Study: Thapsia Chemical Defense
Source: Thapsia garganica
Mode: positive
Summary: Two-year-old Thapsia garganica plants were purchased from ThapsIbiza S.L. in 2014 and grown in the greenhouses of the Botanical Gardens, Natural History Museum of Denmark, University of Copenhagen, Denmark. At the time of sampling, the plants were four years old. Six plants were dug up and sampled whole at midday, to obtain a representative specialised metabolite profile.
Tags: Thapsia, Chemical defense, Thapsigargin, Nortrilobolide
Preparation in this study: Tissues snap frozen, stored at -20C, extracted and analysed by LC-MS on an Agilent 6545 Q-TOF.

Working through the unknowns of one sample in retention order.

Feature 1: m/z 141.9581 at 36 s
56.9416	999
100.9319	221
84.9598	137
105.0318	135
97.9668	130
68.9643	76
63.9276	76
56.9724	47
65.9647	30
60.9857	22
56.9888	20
Reads as inorganic or metal-containing ion.

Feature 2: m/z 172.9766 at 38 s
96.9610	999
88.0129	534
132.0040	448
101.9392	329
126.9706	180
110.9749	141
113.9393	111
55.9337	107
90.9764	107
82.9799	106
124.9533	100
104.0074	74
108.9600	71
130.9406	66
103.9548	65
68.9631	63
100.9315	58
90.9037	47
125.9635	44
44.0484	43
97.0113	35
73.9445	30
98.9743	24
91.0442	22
Reads as inorganic or metal-containing ion.

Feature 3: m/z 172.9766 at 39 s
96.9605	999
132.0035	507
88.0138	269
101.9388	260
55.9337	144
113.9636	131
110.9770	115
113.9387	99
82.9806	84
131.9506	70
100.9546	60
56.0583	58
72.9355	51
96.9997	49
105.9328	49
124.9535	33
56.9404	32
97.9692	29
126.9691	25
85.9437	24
Reads as inorganic or metal-containing ion.

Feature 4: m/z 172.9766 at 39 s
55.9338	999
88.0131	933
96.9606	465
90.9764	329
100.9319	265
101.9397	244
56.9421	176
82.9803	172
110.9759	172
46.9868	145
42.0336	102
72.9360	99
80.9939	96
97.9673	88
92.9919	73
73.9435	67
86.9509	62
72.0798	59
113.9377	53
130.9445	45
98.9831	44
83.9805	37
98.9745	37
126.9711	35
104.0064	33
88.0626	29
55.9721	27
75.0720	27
Reads as inorganic or metal-containing ion.

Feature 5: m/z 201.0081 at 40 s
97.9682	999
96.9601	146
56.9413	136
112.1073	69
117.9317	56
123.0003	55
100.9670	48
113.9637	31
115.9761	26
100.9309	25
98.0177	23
Reads as inorganic or metal-containing ion.

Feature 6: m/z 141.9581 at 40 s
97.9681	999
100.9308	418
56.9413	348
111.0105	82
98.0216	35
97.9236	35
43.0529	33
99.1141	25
Reads as inorganic or metal-containing ion.

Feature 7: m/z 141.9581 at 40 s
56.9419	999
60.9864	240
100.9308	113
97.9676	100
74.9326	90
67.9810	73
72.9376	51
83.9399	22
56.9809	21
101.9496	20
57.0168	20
Reads as inorganic or metal-containing ion.

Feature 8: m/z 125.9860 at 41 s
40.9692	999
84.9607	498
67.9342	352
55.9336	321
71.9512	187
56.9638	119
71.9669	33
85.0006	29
Reads as inorganic or metal-containing ion.

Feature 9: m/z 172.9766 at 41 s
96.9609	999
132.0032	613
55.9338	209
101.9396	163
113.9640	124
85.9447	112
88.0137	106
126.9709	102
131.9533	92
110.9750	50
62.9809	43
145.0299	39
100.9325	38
Reads as inorganic or metal-containing ion.

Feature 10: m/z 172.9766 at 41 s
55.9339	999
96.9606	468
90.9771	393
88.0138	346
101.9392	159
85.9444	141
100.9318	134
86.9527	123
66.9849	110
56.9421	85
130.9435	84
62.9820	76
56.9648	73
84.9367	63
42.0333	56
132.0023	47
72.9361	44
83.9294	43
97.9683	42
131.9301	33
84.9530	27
Reads as inorganic or metal-containing ion.

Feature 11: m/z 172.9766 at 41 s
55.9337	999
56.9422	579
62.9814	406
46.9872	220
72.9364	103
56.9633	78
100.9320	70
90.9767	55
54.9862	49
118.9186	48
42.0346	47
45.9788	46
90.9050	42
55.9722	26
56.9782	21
Reads as inorganic or metal-containing ion.

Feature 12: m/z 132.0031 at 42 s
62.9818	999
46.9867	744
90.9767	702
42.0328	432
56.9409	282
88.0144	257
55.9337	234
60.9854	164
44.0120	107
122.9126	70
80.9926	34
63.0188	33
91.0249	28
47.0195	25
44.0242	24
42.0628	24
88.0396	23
Reads as inorganic or metal-containing ion.

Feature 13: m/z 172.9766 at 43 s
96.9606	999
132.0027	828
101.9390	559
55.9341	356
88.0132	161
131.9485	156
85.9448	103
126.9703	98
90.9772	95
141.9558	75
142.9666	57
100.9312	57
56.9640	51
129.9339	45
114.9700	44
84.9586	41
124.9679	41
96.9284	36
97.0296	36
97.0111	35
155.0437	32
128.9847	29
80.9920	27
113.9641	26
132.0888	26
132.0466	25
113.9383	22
Reads as inorganic or metal-containing ion.

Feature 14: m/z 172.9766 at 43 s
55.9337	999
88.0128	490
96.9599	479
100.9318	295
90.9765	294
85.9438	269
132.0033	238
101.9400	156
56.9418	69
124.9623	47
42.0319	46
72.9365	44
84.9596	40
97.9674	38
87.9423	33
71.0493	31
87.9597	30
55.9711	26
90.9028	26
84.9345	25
Reads as inorganic or metal-containing ion.

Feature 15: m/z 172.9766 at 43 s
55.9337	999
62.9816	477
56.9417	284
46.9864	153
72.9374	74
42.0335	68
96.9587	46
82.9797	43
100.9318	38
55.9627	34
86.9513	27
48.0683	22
Reads as inorganic or metal-containing ion.
